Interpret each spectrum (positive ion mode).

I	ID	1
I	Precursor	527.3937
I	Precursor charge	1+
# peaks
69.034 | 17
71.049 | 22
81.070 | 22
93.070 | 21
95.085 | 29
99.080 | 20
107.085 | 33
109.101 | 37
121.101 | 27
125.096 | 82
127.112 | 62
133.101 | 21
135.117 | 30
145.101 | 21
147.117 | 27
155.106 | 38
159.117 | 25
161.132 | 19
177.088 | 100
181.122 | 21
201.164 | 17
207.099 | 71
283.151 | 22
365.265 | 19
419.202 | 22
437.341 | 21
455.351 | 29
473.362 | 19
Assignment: Ion C30H55O7+, likely [M+H]+ of C30H54O7; structure open. Class: Prenol lipids. Retention time: 281 s.
Peaks:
  m/z 69.034 C4H5O+
  m/z 71.049 C4H7O+
  m/z 81.070 C6H9+
  m/z 93.070 C7H9+
  m/z 95.085 C7H11+
  m/z 99.080 C6H11O+
  m/z 107.085 C8H11+
  m/z 109.101 C8H13+
  m/z 125.096 C8H13O+
  m/z 127.112 C8H15O+
  m/z 133.101 C10H13+
  m/z 135.117 C10H15+
  m/z 145.101 C11H13+
  m/z 147.117 C11H15+
  m/z 155.106 C9H15O2+
  m/z 159.117 C12H15+
  m/z 161.132 C12H17+
  m/z 181.122 C11H17O2+
  m/z 201.164 C15H21+
  m/z 437.341 C30H45O2+ (H10O5 lost)
  m/z 455.351 C30H47O3+ (H8O4 lost)
  m/z 473.362 C30H49O4+ (3 H2O lost)

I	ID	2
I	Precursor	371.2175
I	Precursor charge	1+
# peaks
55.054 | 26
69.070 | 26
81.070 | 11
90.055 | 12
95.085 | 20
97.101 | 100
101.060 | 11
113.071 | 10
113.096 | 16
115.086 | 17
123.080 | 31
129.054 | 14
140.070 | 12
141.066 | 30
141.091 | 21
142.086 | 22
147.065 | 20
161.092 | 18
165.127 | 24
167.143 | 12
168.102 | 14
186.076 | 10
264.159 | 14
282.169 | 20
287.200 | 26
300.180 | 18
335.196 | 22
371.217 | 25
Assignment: Precursor loses 2 H2O to 335.196. Low-mass fragments fit 167.143 C11H19O+, 165.127 C11H17O+, 161.092 C6H13N2O3+, 147.065 C6H11O4+, 142.086 C7H12NO2+, 141.091 C8H13O2+, 141.066 C6H9N2O2+, 140.070 C7H10NO2+, 129.054 C6H9O3+, 123.080 C8H11O+, 115.086 C5H11N2O+, 113.096 C7H13O+, 113.071 C5H9N2O+, 101.060 C5H9O2+, 97.101 C7H13+, 95.085 C7H11+, 90.055 C3H8NO2+, 81.070 C6H9+, 69.070 C5H9+, 55.054 C4H7+. Candidate ion formulas, none certain: C18H31N2O6+ 0.34. Retention time: 307 s.

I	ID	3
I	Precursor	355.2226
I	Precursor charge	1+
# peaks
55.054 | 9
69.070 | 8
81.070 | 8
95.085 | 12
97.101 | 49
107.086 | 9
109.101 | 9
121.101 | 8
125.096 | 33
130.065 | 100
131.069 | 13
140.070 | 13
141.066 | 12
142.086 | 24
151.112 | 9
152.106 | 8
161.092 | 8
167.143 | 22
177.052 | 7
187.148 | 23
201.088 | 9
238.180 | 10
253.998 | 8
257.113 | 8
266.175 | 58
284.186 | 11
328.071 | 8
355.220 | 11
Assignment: Best ion formula, uncertain: C18H31N2O5+. Retention time: 293 s.
Structure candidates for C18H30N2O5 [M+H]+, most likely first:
  18% CCC(C)C1OC(=O)C(C)NC(=O)CN(C)C(=O)C(C)(C)C(=O)C1C
  82% something else
Peaks:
  m/z 55.054 C4H7+
  m/z 69.070 C5H9+
  m/z 81.070 C6H9+
  m/z 95.085 C7H11+
  m/z 97.101 C7H13+
  m/z 107.086 C8H11+
  m/z 109.101 C8H13+
  m/z 125.096 C8H13O+
  m/z 130.065 C9H8N+
  m/z 140.070 C7H10NO2+
  m/z 141.066 C6H9N2O2+
  m/z 142.086 C7H12NO2+
  m/z 151.112 C10H15O+
  m/z 152.106 C9H14NO+
  m/z 161.092 C6H13N2O3+
  m/z 167.143 C11H19O+
  m/z 187.148 C14H19+
  m/z 238.180 C14H24NO2+
  m/z 257.113 C11H17N2O5+ (C7H14 lost)
  m/z 266.175 C15H24NO3+ (C3H7NO2 lost)
  m/z 284.186 C15H26NO4+ (C3H5NO lost)
  m/z 355.220 precursor

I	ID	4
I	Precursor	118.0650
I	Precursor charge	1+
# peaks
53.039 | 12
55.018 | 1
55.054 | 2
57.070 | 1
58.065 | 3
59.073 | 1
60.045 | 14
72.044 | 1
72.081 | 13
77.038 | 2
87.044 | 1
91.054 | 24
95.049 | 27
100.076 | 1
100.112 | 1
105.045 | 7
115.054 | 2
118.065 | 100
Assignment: Best ion formula, uncertain: C8H8N+. Retention time: 321 s.

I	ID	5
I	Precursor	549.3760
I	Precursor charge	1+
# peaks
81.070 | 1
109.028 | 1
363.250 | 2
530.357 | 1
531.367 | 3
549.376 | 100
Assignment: Best ion formula, uncertain: C30H54NaO7+. Retention time: 291 s.
Peaks:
  m/z 81.070 C6H9+
  m/z 109.028 C6H5O2+
  m/z 363.250 C20H36NaO4+
  m/z 549.376 precursor

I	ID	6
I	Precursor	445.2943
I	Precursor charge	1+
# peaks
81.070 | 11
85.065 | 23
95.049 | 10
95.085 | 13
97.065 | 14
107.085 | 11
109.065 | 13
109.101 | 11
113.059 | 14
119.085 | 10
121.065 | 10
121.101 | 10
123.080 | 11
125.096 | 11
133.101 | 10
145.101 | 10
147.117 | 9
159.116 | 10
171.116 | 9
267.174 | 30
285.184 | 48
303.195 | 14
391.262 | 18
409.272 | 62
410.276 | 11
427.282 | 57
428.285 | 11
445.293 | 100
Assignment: Ion C27H41O5+, likely [M+H]+ of C27H40O5; structure open. Retention time: 298 s.
Peaks:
  m/z 81.070 C6H9+
  m/z 85.065 C5H9O+
  m/z 95.049 C6H7O+
  m/z 95.085 C7H11+
  m/z 97.065 C6H9O+
  m/z 107.085 C8H11+
  m/z 109.065 C7H9O+
  m/z 109.101 C8H13+
  m/z 113.059 C6H9O2+
  m/z 119.085 C9H11+
  m/z 121.065 C8H9O+
  m/z 123.080 C8H11O+
  m/z 125.096 C8H13O+
  m/z 133.101 C10H13+
  m/z 145.101 C11H13+
  m/z 147.117 C11H15+
  m/z 159.116 C12H15+
  m/z 171.116 C13H15+
  m/z 267.174 C19H23O+
  m/z 285.184 C19H25O2+
  m/z 303.195 C19H27O3+
  m/z 391.262 C27H35O2+ (3 H2O lost)
  m/z 409.272 C27H37O3+ (2 H2O lost)
  m/z 445.293 precursor

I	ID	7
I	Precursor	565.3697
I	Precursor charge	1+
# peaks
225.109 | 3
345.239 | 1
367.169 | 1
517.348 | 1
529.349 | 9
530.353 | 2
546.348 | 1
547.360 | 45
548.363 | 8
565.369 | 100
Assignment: Ion C30H54NaO8+, likely [M+Na]+ of C30H54O8; structure open. Retention time: 319 s.
Peaks:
  m/z 225.109 C10H18NaO4+
  m/z 547.360 C30H52NaO7+ (H2O lost)
  m/z 565.369 precursor

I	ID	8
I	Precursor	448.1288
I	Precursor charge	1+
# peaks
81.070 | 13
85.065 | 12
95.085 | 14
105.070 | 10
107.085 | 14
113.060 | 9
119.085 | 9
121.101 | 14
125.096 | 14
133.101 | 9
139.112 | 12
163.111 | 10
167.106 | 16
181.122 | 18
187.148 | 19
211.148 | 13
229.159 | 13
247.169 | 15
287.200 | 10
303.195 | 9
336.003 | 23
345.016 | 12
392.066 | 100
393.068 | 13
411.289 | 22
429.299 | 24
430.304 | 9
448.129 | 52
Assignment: Precursor loses C4H8 to 392.066. Low-mass fragments fit 167.106 C10H15O2+, 163.111 C11H15O+, 139.112 C9H15O+, 133.101 C10H13+, 125.096 C8H13O+, 119.085 C9H11+, 113.060 C6H9O2+, 107.085 C8H11+, 105.070 C8H9+, 95.085 C7H11+, 85.065 C5H9O+, 81.070 C6H9+. Candidate ion formulas, none certain: C18H28NO8P2+ 0.12. Retention time: 292 s.

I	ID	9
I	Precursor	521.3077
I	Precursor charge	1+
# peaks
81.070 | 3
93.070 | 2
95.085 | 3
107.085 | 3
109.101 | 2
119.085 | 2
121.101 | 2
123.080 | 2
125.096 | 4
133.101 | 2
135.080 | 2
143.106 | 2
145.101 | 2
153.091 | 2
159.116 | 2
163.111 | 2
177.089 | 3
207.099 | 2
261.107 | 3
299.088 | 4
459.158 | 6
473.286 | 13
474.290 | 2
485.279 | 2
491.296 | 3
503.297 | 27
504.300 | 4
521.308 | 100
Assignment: Ion C27H46NaO8+, likely [M+Na]+ of C27H46O8; structure open. Retention time: 300 s.
Peaks:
  m/z 81.070 C6H9+
  m/z 93.070 C7H9+
  m/z 95.085 C7H11+
  m/z 107.085 C8H11+
  m/z 109.101 C8H13+
  m/z 119.085 C9H11+
  m/z 123.080 C8H11O+
  m/z 125.096 C8H13O+
  m/z 133.101 C10H13+
  m/z 135.080 C9H11O+
  m/z 143.106 C8H15O2+
  m/z 145.101 C11H13+
  m/z 153.091 C9H13O2+
  m/z 159.116 C12H15+
  m/z 163.111 C11H15O+
  m/z 177.089 C9H14NaO2+
  m/z 207.099 C10H16NaO3+
  m/z 473.286 C26H42NaO6+ (CH4O2 lost)
  m/z 491.296 C26H44NaO7+ (CH2O lost)
  m/z 503.297 C27H44NaO7+ (H2O lost)
  m/z 521.308 precursor

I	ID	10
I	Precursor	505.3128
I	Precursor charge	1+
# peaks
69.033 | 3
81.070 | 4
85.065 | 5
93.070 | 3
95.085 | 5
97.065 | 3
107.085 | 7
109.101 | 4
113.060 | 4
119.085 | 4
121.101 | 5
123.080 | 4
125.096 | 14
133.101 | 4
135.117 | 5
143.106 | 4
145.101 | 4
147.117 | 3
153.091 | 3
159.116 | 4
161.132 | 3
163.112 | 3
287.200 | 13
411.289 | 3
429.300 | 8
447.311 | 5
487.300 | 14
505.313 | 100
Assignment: Ion C27H46NaO7+, likely [M+Na]+ of C27H46O7; structure open. Class: Steroids and steroid derivatives. Retention time: 308 s.
Peaks:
  m/z 69.033 C4H5O+
  m/z 81.070 C6H9+
  m/z 85.065 C5H9O+
  m/z 93.070 C7H9+
  m/z 95.085 C7H11+
  m/z 97.065 C6H9O+
  m/z 107.085 C8H11+
  m/z 109.101 C8H13+
  m/z 113.060 C6H9O2+
  m/z 119.085 C9H11+
  m/z 123.080 C8H11O+
  m/z 125.096 C8H13O+
  m/z 133.101 C10H13+
  m/z 135.117 C10H15+
  m/z 143.106 C8H15O2+
  m/z 145.101 C11H13+
  m/z 147.117 C11H15+
  m/z 153.091 C9H13O2+
  m/z 159.116 C12H15+
  m/z 161.132 C12H17+
  m/z 163.112 C11H15O+
  m/z 287.200 C19H27O2+
  m/z 411.289 C27H39O3+ (H7NaO4 lost)
  m/z 429.300 C27H41O4+ (H5NaO3 lost)
  m/z 447.311 C27H43O5+ (H3NaO2 lost)
  m/z 505.313 precursor

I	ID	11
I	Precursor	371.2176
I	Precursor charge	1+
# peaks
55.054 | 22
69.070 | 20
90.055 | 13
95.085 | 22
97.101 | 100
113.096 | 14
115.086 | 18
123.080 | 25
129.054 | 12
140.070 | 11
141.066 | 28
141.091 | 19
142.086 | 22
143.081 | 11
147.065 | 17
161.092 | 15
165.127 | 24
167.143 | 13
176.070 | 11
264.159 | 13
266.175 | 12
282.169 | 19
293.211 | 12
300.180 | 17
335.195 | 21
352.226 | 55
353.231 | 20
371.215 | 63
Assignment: Low-mass fragments fit 167.143 C11H19O+, 165.127 C11H17O+, 161.092 C6H13N2O3+, 147.065 C6H11O4+, 143.081 C6H11N2O2+, 142.086 C7H12NO2+, 141.091 C8H13O2+, 141.066 C6H9N2O2+, 140.070 C7H10NO2+, 129.054 C6H9O3+, 123.080 C8H11O+, 115.086 C5H11N2O+, 113.096 C7H13O+, 97.101 C7H13+, 95.085 C7H11+, 90.055 C3H8NO2+, 69.070 C5H9+, 55.054 C4H7+. Retention time: 295 s.

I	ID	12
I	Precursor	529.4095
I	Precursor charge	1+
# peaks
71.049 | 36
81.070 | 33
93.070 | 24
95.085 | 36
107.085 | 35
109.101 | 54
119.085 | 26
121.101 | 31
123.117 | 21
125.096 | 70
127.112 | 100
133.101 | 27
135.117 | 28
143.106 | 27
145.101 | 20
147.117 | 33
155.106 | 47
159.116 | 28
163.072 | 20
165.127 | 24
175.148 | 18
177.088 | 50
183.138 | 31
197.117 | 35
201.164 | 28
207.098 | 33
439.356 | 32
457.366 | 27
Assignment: Ion C30H57O7+, likely [M+H]+ of C30H56O7; structure open. Class: Prenol lipids. Retention time: 300 s.
Peaks:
  m/z 71.049 C4H7O+
  m/z 81.070 C6H9+
  m/z 93.070 C7H9+
  m/z 95.085 C7H11+
  m/z 107.085 C8H11+
  m/z 109.101 C8H13+
  m/z 119.085 C9H11+
  m/z 123.117 C9H15+
  m/z 125.096 C8H13O+
  m/z 127.112 C8H15O+
  m/z 133.101 C10H13+
  m/z 135.117 C10H15+
  m/z 143.106 C8H15O2+
  m/z 145.101 C11H13+
  m/z 147.117 C11H15+
  m/z 155.106 C9H15O2+
  m/z 159.116 C12H15+
  m/z 165.127 C11H17O+
  m/z 175.148 C13H19+
  m/z 183.138 C11H19O2+
  m/z 197.117 C11H17O3+
  m/z 201.164 C15H21+
  m/z 439.356 C30H47O2+ (H10O5 lost)
  m/z 457.366 C30H49O3+ (H8O4 lost)

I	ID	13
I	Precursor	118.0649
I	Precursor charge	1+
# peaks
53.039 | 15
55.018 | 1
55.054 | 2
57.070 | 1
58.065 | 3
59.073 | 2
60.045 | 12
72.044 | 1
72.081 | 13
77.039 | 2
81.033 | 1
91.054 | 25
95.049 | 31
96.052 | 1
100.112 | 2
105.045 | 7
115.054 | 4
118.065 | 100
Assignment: Composition C8H8N+; not identified further. This scan alone may not settle the call. Retention time: 310 s.

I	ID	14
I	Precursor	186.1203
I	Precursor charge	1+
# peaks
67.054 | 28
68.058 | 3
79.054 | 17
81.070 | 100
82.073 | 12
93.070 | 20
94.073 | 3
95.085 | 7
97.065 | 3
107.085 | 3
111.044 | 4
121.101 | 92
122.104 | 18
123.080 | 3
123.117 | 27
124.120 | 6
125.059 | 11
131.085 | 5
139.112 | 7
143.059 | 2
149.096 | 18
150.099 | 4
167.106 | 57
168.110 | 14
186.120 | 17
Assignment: Ion C10H17O3+, likely [M+H]+ of C10H16O3; structure open. The selected precursor is its M+1 isotope peak. Retention time: 295 s.

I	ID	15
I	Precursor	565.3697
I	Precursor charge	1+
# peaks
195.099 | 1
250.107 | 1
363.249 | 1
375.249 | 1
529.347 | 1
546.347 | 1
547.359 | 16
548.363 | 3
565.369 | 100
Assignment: Ion C30H54NaO8+, likely [M+Na]+ of C30H54O8; structure open. Retention time: 297 s.
Peaks:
  m/z 195.099 C9H16NaO3+
  m/z 363.249 C20H36NaO4+
  m/z 375.249 C21H36NaO4+
  m/z 547.359 C30H52NaO7+ (H2O lost)
  m/z 565.369 precursor

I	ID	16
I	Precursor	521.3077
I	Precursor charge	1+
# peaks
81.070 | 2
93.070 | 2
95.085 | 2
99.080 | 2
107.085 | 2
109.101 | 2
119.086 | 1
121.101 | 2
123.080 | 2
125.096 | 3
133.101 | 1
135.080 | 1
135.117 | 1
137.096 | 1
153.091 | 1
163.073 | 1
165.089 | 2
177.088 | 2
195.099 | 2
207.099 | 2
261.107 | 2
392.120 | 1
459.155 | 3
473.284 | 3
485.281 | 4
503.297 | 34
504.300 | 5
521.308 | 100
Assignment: Ion C27H46NaO8+, likely [M+Na]+ of C27H46O8; structure open. Retention time: 288 s.
Peaks:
  m/z 81.070 C6H9+
  m/z 93.070 C7H9+
  m/z 95.085 C7H11+
  m/z 99.080 C6H11O+
  m/z 107.085 C8H11+
  m/z 109.101 C8H13+
  m/z 119.086 C9H11+
  m/z 123.080 C8H11O+
  m/z 125.096 C8H13O+
  m/z 133.101 C10H13+
  m/z 163.073 C8H12NaO2+
  m/z 165.089 C8H14NaO2+
  m/z 177.088 C9H14NaO2+
  m/z 195.099 C9H16NaO3+
  m/z 207.099 C10H16NaO3+
  m/z 503.297 C27H44NaO7+ (H2O lost)
  m/z 521.308 precursor

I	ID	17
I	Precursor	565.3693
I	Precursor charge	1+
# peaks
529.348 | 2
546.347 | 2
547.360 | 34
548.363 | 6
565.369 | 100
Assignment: Ion C30H54NaO8+, likely [M+Na]+ of C30H54O8; structure open. Retention time: 286 s.
Peaks:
  m/z 547.360 C30H52NaO7+ (H2O lost)
  m/z 565.369 precursor

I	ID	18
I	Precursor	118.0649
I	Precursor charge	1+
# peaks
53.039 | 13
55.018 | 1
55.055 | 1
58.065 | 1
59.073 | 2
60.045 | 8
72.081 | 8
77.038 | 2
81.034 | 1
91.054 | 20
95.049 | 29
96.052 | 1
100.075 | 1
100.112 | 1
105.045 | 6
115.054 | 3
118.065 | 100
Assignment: Composition C8H8N+; not identified further. This scan alone may not settle the call. Retention time: 288 s.

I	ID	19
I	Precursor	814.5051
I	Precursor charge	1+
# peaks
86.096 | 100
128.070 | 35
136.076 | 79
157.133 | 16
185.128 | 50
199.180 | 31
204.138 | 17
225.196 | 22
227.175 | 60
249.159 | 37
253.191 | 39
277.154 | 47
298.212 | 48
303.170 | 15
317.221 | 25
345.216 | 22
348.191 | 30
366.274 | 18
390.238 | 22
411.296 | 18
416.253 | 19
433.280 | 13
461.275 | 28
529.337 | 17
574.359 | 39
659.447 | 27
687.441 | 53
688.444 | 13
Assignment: Low-mass fragments fit 157.133 C8H17N2O+, 136.076 C8H10NO+, 128.070 C6H10NO2+, 86.096 C5H12N+. Commonly read as 136.076 (tyrosine immonium), 86.096 (leucine or isoleucine immonium), though other structures fit. Retention time: 303 s.

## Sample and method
Organism or sample type: Alternaria
MS platform: Q Exactive
Material: fungal culture extract
Extract: ethyl acetate
Method: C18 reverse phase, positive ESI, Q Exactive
Time: 3 weeks
Project: Chemical and Genetic Fungal Diversity
Keywords: LCMS, ALTERNARIA
